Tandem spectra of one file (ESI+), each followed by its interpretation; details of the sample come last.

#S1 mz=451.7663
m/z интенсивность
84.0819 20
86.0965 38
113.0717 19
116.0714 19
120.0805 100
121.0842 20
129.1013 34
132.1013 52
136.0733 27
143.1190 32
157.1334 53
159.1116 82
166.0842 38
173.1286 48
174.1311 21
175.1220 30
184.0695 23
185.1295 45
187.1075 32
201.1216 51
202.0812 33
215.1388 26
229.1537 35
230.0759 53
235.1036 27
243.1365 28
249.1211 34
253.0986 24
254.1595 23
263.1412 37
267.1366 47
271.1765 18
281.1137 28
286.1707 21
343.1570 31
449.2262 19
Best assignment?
Small ions: 173.1286 C8H17N2O2+, 157.1334 C8H17N2O+, 132.1013 C6H14NO2+, 120.0805 C8H10N+, 86.0965 C5H12N+. Often a marker: 120.0805 (phenylalanine immonium), 86.0965 (leucine or isoleucine immonium); isomers are possible. No formula scored well. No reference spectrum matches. It comes off at 3.8 min.

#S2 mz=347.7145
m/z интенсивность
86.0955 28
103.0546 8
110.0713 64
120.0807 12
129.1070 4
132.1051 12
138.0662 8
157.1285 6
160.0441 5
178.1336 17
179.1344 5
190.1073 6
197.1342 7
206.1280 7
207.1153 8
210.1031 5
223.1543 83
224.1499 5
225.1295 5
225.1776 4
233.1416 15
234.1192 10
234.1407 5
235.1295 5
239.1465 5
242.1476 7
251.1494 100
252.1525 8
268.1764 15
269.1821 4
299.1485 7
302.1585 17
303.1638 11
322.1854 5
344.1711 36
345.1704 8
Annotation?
Small ions: 138.0662 C6H8N3O+, 120.0807 C8H10N+, 110.0713 C5H8N3+. Often a marker: 110.0713 (histidine immonium); isomers are possible. No formula scored well. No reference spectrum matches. It comes off at 3.8 min.

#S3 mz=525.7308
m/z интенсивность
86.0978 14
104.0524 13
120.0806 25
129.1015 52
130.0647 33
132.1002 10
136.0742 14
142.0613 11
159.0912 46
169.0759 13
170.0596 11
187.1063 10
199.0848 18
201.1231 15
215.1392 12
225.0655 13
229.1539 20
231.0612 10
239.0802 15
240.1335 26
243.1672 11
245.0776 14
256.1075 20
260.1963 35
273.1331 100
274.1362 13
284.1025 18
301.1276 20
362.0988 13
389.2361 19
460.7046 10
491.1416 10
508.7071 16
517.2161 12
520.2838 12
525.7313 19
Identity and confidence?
Small ions: 159.0912 C10H11N2+, 130.0647 C9H8N+, 120.0806 C8H10N+. Often a marker: 159.0912 (tryptophan immonium), 130.0647 (indole methylene), 120.0806 (phenylalanine immonium); isomers are possible. No formula scored well. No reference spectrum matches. It comes off at 3.8 min.

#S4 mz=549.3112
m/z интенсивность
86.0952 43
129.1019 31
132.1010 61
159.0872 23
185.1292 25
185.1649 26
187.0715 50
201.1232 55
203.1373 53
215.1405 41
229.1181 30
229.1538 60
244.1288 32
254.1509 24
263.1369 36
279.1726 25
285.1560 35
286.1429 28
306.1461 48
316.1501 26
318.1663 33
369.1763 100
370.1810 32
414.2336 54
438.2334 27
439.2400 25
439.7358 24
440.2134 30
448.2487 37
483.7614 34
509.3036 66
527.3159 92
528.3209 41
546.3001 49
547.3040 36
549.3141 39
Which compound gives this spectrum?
Small ions: 129.1019 C6H13N2O+. No formula scored well. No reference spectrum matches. It comes off at 3.8 min.

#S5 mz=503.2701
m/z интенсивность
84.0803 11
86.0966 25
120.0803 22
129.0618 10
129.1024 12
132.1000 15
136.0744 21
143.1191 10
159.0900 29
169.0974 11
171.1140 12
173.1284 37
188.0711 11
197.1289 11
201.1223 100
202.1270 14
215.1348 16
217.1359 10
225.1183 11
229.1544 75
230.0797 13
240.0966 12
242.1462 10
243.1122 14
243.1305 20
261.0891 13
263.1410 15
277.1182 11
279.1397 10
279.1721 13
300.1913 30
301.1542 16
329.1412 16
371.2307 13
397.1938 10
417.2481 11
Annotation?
Neutral losses: C8H13NO5 to 300.1913. Small ions: 173.1284 C8H17N2O2+, 129.1024 C6H13N2O+, 120.0803 C8H10N+, 86.0966 C5H12N+, 84.0803 C5H10N+. Often a marker: 120.0803 (phenylalanine immonium), 86.0966 (leucine or isoleucine immonium); isomers are possible. No formula scored well. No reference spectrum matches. It comes off at 3.8 min.

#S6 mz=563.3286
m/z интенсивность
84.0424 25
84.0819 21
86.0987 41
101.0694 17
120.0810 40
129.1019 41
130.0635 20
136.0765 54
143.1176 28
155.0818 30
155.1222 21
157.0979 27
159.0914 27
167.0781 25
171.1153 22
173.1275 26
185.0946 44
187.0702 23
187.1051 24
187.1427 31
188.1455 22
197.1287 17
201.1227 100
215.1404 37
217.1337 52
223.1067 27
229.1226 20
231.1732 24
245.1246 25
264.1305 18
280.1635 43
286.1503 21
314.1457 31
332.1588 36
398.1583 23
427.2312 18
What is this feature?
Small ions: 159.0914 C10H11N2+, 143.1176 C7H15N2O+, 129.1019 C6H13N2O+, 120.0810 C8H10N+. Often a marker: 159.0914 (tryptophan immonium), 120.0810 (phenylalanine immonium); isomers are possible. No formula scored well. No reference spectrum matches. It comes off at 3.8 min.

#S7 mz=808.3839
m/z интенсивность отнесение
120.0819 38
129.1020 16 C6H13N2O+
169.1328 14 C9H17N2O+
186.1195 11
197.1245 20 C5H17N4O4+
201.1192 21
202.0835 18 C8H8N7+
204.0845 15
229.1524 24
244.0917 16 C9H14N3O5+
321.1542 15
331.1393 32 C16H19N4O4+
349.1506 100 C16H21N4O5+
361.1696 16
369.1744 14 C15H29O10+
431.1823 12 C23H23N6O3+
441.3023 19 C17H41N6O7+
448.2199 63
460.2382 20
464.2111 15
471.2472 11 C26H35N2O6+
473.2979 13
474.2410 16
476.2128 19
528.3070 19
562.2609 12 C25H36N7O8+
588.2941 22 C35H42NO7+
641.3430 14
672.3693 14 C33H50N7O8+
677.2737 16
678.2827 15
686.3538 25
743.4034 17
791.3607 12 C40H51N6O11+ loss of NH3
806.4233 21
808.3765 57 precursor
Identity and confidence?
Best ion formula, uncertain: C40H54N7O11+. Estimated probability 0.51. It comes off at 3.8 min.

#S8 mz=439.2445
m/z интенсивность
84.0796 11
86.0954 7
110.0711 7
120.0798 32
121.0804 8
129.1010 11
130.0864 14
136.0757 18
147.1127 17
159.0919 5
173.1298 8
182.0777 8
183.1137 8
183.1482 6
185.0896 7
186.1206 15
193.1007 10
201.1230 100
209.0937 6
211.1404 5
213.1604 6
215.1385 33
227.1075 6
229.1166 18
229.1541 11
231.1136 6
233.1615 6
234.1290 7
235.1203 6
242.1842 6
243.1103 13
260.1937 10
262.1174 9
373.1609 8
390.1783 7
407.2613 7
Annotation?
Small ions: 159.0919 C10H11N2+, 147.1127 C6H15N2O2+, 136.0757 C8H10NO+, 130.0864 C6H12NO2+, 110.0711 C5H8N3+. Often a marker: 136.0757 (tyrosine immonium); isomers are possible. No formula scored well. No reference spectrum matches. It comes off at 3.8 min.

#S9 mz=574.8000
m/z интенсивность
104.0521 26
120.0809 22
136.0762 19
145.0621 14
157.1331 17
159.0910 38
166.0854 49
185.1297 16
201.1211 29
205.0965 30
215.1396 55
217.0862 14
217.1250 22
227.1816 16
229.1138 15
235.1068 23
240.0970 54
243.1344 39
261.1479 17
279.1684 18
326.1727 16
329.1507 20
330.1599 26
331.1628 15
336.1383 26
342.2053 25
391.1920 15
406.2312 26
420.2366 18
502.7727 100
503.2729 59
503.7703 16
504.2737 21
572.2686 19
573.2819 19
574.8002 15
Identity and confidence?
Small ions: 159.0910 C10H11N2+, 157.1331 C8H17N2O+, 120.0809 C8H10N+. Often a marker: 159.0910 (tryptophan immonium), 120.0809 (phenylalanine immonium); isomers are possible. No formula scored well. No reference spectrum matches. It comes off at 3.8 min.

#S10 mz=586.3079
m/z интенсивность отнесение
110.0703 6 C5H8N3+
116.0689 6
120.0805 15 C8H10N+
129.1020 15 C6H13N2O+
132.0798 6 C9H10N+
136.0760 14 C8H10NO+
146.1185 6
155.0811 5 C7H11N2O2+
159.0921 7 C10H11N2+
169.1361 6
183.1502 11
193.0961 5 C10H13N2O2+
197.1265 6
199.0727 9
199.1803 9 C11H23N2O+
200.1380 15 C9H18N3O2+
201.1232 15 C9H17N2O3+
213.0853 8
215.1371 27
228.1341 12 C10H18N3O3+
229.1150 18
229.1532 15 C11H21N2O3+
231.0997 7
233.1660 7
242.1468 7
243.1696 100 C12H23N2O3+
244.1743 12
245.0749 23 C7H11N5O5+•
282.1801 5 C14H24N3O3+
340.1504 6 C15H22N3O6+
341.1565 8
343.1580 6
344.1451 8 C14H22N3O7+
358.1601 6 C15H24N3O7+
360.1289 6 C15H22NO9+
415.1967 7 C20H31O9+
Best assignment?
Best ion formula, uncertain: C26H44N5O10+. Estimated probability 0.67. It comes off at 3.8 min.

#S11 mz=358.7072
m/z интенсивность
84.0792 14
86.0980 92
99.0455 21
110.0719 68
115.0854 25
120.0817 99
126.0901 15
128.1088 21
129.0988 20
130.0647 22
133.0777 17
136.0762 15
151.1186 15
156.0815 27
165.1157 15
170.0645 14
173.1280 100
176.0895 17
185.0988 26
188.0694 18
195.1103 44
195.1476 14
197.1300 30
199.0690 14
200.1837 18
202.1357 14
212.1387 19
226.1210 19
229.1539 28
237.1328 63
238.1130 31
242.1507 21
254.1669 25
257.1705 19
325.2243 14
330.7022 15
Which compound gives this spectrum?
Small ions: 130.0647 C9H8N+. Often a marker: 130.0647 (indole methylene); isomers are possible. No formula scored well. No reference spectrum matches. It comes off at 3.9 min.

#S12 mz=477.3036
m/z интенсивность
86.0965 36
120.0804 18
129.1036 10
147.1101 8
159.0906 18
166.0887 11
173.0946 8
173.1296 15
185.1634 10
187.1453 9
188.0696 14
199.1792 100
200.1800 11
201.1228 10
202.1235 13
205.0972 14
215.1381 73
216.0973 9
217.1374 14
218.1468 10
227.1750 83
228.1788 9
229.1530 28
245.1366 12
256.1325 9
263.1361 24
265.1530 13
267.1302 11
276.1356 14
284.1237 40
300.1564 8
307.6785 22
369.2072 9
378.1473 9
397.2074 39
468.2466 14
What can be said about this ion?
Small ions: 120.0804 C8H10N+, 86.0965 C5H12N+. Often a marker: 120.0804 (phenylalanine immonium), 86.0965 (leucine or isoleucine immonium); isomers are possible. No formula scored well. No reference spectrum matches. It comes off at 3.9 min.

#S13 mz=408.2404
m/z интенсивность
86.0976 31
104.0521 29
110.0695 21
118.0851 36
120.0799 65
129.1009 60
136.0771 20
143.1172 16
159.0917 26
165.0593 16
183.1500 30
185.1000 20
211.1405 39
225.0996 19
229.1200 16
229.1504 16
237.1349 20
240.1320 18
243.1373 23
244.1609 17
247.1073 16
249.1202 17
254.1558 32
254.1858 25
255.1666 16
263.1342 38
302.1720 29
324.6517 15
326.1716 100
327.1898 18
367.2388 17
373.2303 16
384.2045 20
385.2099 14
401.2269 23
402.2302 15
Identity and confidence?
Small ions: 159.0917 C10H11N2+, 143.1172 C7H15N2O+, 120.0799 C8H10N+. Often a marker: 159.0917 (tryptophan immonium), 120.0799 (phenylalanine immonium); isomers are possible. No formula scored well. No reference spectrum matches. It comes off at 3.9 min.

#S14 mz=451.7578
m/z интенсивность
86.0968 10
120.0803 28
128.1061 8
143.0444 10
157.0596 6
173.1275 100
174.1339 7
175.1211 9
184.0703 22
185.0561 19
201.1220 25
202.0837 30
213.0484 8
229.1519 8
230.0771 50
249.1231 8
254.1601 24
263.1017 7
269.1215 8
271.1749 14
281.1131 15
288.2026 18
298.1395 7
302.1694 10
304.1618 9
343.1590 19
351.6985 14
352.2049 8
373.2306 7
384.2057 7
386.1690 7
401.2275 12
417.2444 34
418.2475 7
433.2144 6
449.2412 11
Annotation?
Small ions: 143.0444 C5H7N2O3+, 120.0803 C8H10N+, 86.0968 C5H12N+. Often a marker: 120.0803 (phenylalanine immonium); isomers are possible. No formula scored well. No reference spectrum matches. It comes off at 3.9 min.

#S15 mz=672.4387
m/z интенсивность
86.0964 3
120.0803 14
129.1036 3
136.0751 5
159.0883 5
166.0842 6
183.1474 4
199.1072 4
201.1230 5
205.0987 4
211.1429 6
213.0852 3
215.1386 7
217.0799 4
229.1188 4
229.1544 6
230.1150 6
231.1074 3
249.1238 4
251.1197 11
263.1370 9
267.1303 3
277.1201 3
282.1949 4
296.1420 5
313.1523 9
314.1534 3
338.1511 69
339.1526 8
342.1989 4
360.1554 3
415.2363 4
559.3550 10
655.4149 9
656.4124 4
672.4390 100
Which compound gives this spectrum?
Small ions: 136.0751 C8H10NO+, 120.0803 C8H10N+. Often a marker: 120.0803 (phenylalanine immonium); isomers are possible. No formula scored well. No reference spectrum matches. It comes off at 3.9 min.

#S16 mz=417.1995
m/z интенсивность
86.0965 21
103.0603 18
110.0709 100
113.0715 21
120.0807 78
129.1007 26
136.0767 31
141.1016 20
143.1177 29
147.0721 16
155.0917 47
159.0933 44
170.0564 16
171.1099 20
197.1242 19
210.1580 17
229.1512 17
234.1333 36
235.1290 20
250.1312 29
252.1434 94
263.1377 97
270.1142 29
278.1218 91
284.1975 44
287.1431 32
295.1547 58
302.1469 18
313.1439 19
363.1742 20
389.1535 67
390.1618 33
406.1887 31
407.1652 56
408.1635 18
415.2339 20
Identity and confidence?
Small ions: 143.1177 C7H15N2O+, 141.1016 C7H13N2O+, 120.0807 C8H10N+, 110.0709 C5H8N3+, 86.0965 C5H12N+. Often a marker: 120.0807 (phenylalanine immonium), 110.0709 (histidine immonium), 86.0965 (leucine or isoleucine immonium); isomers are possible. No formula scored well. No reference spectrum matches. It comes off at 3.9 min.

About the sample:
Source: Homo sapiens
Instrument: maXis
Clinical group: cystic fibrosis
Extract: ethyl acetate and methanol
Method: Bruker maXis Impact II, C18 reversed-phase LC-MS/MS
Material: sputum
Title: Longitudinal CF Sputum Samples
